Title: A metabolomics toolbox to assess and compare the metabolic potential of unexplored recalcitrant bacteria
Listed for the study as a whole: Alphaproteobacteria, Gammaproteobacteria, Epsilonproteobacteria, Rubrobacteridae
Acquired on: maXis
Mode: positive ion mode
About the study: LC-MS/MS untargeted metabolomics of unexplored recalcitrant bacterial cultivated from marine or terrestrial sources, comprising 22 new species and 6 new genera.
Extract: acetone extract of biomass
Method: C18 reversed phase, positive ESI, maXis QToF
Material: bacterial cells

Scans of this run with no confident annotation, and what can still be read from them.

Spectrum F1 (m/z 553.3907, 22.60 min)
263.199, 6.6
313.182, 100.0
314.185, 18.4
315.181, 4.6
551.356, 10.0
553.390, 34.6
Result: C30H58NaO5S+; most likely C30H58O5S as [M+Na]+. No structure assigned. Estimated probability 0.71.
Candidates for C30H58O5S [M+Na]+, with the chance of each: Didodecyl 3,3'-sulphinylbispropionate, CCCCCCCCCCCCOC(=O)CC[S+]([O-])CCC(=O)OCCCCCCCCCCCC: 0.37; something else: 0.63

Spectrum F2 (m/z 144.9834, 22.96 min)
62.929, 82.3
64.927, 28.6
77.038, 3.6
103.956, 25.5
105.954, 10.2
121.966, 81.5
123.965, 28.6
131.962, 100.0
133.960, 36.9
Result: Reads as inorganic or metal-containing ion. Estimated probability 0.80.

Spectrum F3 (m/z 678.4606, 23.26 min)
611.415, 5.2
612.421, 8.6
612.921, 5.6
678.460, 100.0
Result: Ion formula probably C39H60N5O5+. A better scan would help confirm this.

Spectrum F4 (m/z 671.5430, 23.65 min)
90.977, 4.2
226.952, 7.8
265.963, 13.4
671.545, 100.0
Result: Reads as inorganic or metal-containing ion. Estimated probability 0.80.

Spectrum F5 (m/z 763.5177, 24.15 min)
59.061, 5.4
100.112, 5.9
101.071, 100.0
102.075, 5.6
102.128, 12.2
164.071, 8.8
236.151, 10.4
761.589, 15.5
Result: Fragments with one fitting formula: 102.128 C6H16N+, 101.071 C4H9N2O+, 100.112 C6H14N+, 59.061 C2H7N2+.

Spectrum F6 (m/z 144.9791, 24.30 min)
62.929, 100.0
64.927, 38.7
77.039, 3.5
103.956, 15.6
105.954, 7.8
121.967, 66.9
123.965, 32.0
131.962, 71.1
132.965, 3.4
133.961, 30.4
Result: Reads as inorganic or metal-containing ion. Estimated probability 0.80.

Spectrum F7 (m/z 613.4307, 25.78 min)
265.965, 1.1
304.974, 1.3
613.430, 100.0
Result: Ion formula probably C32H62NaO9+. A better scan would help confirm this.

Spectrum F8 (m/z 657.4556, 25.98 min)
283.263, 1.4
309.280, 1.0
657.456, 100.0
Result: Likely CCCCCCCCC=CCCCCCCCC(=O)OCCOCCOCCOCCOCCOCCOCCOCCO or a close isomer (C34H66O10, [M+Na]+). Estimated probability 0.70.
Candidates for C34H66O10 [M+Na]+, with the chance of each: CCCCCCCCC=CCCCCCCCC(=O)OCCOCCOCCOCCOCCOCCOCCOCCO: 0.70; something else: 0.30

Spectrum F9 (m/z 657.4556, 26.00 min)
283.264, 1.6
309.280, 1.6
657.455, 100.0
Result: Likely CCCCCCCCC=CCCCCCCCC(=O)OCCOCCOCCOCCOCCOCCOCCOCCO or a close isomer (C34H66O10, [M+Na]+). Estimated probability 0.71.
Candidates for C34H66O10 [M+Na]+, with the chance of each: CCCCCCCCC=CCCCCCCCC(=O)OCCOCCOCCOCCOCCOCCOCCOCCO: 0.71; something else: 0.29

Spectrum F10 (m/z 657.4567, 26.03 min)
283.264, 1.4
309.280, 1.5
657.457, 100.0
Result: Likely CCCCCCCCC=CCCCCCCCC(=O)OCCOCCOCCOCCOCCOCCOCCOCCO or a close isomer (C34H66O10, [M+Na]+). Estimated probability 0.71.
Candidates for C34H66O10 [M+Na]+, with the chance of each: CCCCCCCCC=CCCCCCCCC(=O)OCCOCCOCCOCCOCCOCCOCCOCCO: 0.71; something else: 0.29

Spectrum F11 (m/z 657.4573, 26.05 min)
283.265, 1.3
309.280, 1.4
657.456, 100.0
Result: Likely CCCCCCCCC=CCCCCCCCC(=O)OCCOCCOCCOCCOCCOCCOCCOCCO or a close isomer (C34H66O10, [M+Na]+). Estimated probability 0.71.
Candidates for C34H66O10 [M+Na]+, with the chance of each: CCCCCCCCC=CCCCCCCCC(=O)OCCOCCOCCOCCOCCOCCOCCOCCO: 0.71; something else: 0.29

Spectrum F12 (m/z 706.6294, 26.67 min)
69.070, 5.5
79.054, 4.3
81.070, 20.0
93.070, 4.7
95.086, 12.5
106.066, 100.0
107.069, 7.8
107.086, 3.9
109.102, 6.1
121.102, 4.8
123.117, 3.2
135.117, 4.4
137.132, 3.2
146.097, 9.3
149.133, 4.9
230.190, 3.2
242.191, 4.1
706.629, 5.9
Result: Fragments with one fitting formula: 146.097 C10H12N+, 109.102 C8H13+, 106.066 C7H8N+, 95.086 C7H11+, 81.070 C6H9+, 69.070 C5H9+. Tentative formulas, best first: C51H80N+, score 0.30.

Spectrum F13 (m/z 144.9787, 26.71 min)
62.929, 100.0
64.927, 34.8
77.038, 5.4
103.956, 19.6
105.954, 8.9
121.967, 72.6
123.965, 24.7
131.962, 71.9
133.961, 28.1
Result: Reads as inorganic or metal-containing ion. Estimated probability 0.80.

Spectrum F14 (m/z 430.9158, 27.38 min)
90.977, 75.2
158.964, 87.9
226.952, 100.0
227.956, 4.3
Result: Reads as inorganic or metal-containing ion. Estimated probability 0.80.

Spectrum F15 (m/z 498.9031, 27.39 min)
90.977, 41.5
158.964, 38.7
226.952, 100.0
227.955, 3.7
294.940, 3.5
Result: Probably not a sample metabolite as such: salt cluster ion, C7H3O10F6Na6+. Estimated probability 0.96.

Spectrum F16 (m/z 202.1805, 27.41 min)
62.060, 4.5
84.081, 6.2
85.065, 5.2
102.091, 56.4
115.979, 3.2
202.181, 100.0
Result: Tentatively 4-Hydroxy-1-(2-hydroxyethyl)-2,2,6,6-tetramethylpiperidine, CC1(C)CC(O)CC(C)(C)N1CCO or a related isomer (C11H23NO2, [M+H]+). Estimated probability 0.59.
Candidates for C11H23NO2 [M+H]+, with the chance of each: 4-Hydroxy-1-(2-hydroxyethyl)-2,2,6,6-tetramethylpiperidine, CC1(C)CC(O)CC(C)(C)N1CCO: 0.34; 1-(2-hydroxyethyl)-2,2,5,6-tetramethylpiperidin-4-ol, CC1C(O)CC(C)(C)N(CCO)C1C: 0.04; something else: 0.62
